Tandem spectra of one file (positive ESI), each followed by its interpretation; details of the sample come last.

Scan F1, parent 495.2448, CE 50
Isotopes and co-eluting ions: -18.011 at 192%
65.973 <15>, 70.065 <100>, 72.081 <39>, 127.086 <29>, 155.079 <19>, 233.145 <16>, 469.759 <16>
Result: C23H35N4O8+; most likely C23H34N4O8 as [M+H]+. No structure assigned. Class: Carboxylic acids and derivatives. A better scan would help confirm this. Estimated probability 0.93. It comes off at 7.1 min.
Candidates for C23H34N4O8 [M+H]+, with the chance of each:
- CC(C)C(NC(=O)C(CCC(=O)O)NC(=O)C(N)C(C)O)C(=O)NC(Cc1ccccc1)C(=O)O (in silico): 0.19
- something else: 0.81
Peak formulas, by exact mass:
- 127.086 C6H11N2O+
- 72.081 C4H10N+
- 70.065 C4H8N+

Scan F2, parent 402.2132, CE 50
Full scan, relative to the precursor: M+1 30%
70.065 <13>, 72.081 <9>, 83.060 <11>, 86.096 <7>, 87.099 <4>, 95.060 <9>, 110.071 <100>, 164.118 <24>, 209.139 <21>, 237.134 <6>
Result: Likely CC(C)C(NC(=O)C(N)Cc1cnc[nH]1)C(=O)NC(Cc1ccccc1)C(=O)O or a close isomer (C20H27N5O4, [M+H]+). Class: Polypeptides. Estimated probability 0.76. It comes off at 7.1 min.
Candidates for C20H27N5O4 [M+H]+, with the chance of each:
- CC(C)C(NC(=O)C(N)Cc1cnc[nH]1)C(=O)NC(Cc1ccccc1)C(=O)O: 0.76
- something else: 0.24
Peak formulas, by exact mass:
- 237.134 C11H17N4O2+
- 209.139 C10H17N4O+
- 164.118 C9H14N3+
- 110.071 C5H8N3+
- 95.060 C5H7N2+
- 86.096 C5H12N+
- 83.060 C4H7N2+
- 72.081 C4H10N+
- 70.065 C4H8N+

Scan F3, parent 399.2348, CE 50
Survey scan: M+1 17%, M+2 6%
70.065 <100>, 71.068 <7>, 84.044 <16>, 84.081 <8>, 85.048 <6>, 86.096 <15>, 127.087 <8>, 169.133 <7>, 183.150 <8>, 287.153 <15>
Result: C17H31N6O5+; most likely C17H30N6O5 as [M+H]+. No structure assigned. Estimated probability 0.82. It comes off at 7.1 min.
Peak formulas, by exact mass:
- 183.150 C10H19N2O+
- 169.133 C9H17N2O+
- 127.087 C6H11N2O+
- 86.096 C5H12N+
- 84.081 C5H10N+
- 84.044 C4H6NO+
- 70.065 C4H8N+

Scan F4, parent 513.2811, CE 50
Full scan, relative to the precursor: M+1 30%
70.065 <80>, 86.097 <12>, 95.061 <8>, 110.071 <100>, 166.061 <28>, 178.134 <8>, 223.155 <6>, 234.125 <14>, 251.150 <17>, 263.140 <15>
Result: Tentatively Angiotensin I/II (5-8), CCC(C)C(N)C(=O)NC(Cc1cnc[nH]1)C(=O)N1CCCC1C(=O)NC(Cc1ccccc1)C(=O)O or a related isomer (C26H36N6O5, [M+H]+). Class: Polypeptides. Estimated probability 0.55. It comes off at 7.1 min.
Candidates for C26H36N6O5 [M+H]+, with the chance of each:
- Angiotensin I/II (5-8), CCC(C)C(N)C(=O)NC(Cc1cnc[nH]1)C(=O)N1CCCC1C(=O)NC(Cc1ccccc1)C(=O)O: 0.55
- CC(C)CC(N)C(=O)NC(Cc1cnc[nH]1)C(=O)N1CCCC1C(=O)NC(Cc1ccccc1)C(=O)O (in silico): 0.05
- something else: 0.40
Peak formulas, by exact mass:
- 251.150 C12H19N4O2+
- 234.125 C14H18O3+•
- 178.134 C10H16N3+
- 166.061 C7H8N3O2+
- 110.071 C5H8N3+
- 95.061 C5H7N2+
- 86.097 C5H12N+
- 70.065 C4H8N+

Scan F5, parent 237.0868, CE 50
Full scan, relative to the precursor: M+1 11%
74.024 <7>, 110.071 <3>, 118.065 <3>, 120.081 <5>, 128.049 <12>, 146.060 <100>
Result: Tentatively 3-(3-hydroxy-2-oxo-2,3-dihydro-1H-indol-3-yl)-alanine, NC(CC1(O)C(=O)Nc2ccccc21)C(=O)O or a related isomer (C11H12N2O4, [M+H]+). Estimated probability 0.51. It comes off at 7.1 min.
Candidates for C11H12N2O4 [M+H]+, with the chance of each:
- 3-(3-hydroxy-2-oxo-2,3-dihydro-1H-indol-3-yl)-alanine, NC(CC1(O)C(=O)Nc2ccccc21)C(=O)O: 0.40
- something else: 0.60
Peak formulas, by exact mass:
- 146.060 C9H8NO+ (loss of C2H5NO3)
- 128.049 C9H6N+
- 120.081 C8H10N+
- 74.024 C2H4NO2+

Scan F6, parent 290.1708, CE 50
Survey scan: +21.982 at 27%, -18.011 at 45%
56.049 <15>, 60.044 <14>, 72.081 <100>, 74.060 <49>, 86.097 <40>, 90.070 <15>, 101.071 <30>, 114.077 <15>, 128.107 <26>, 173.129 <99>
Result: Tentatively Thr-Val-Ala, CC(NC(=O)C(NC(=O)C(N)C(C)O)C(C)C)C(=O)O or a related isomer (C12H23N3O5, [M+H]+). Estimated probability 0.59. It comes off at 7.1 min.
Candidates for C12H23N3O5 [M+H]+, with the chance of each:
- Thr-Val-Ala, CC(NC(=O)C(NC(=O)C(N)C(C)O)C(C)C)C(=O)O: 0.59
- something else: 0.41
Peak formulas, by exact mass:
- 173.129 C8H17N2O2+
- 128.107 C7H14NO+
- 101.071 C4H9N2O+
- 86.097 C5H12N+
- 74.060 C3H8NO+
- 72.081 C4H10N+
- 60.044 C2H6NO+
- 56.049 C3H6N+

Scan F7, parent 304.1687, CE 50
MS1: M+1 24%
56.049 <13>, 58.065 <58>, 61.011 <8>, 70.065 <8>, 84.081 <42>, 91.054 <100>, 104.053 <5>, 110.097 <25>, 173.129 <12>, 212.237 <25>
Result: Tentative composition C13H24N3O5+. The selected precursor is its M+2 isotope peak. Estimated probability 0.60. It comes off at 7.1 min.

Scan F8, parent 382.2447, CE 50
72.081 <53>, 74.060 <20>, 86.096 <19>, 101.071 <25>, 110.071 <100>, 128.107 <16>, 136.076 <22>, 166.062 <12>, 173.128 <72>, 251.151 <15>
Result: Tentatively CCC(C)C(N)C(=O)NC(Cc1cnc[nH]1)C(=O)NC(CC(C)C)C(=O)O or a related isomer (C18H31N5O4, [M+H]+). Class: Polypeptides. Estimated probability 0.51. The spectrum may be mixed. It comes off at 7.1 min.
Peak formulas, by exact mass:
- 251.151 C14H21NO3+•
- 173.128 C8H17N2O2+
- 166.062 C7H8N3O2+
- 136.076 C8H10NO+
- 128.107 C7H14NO+
- 110.071 C5H8N3+
- 101.071 C4H9N2O+
- 86.096 C5H12N+
- 74.060 C3H8NO+
- 72.081 C4H10N+

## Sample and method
Organism or sample type: Escherichia coli
Instrument: Thermo Orbitrap Exploris 240
This injection: strain: clinical isolate; dose: 4x MIC; material: culture supernatant; time: 0 h
Project: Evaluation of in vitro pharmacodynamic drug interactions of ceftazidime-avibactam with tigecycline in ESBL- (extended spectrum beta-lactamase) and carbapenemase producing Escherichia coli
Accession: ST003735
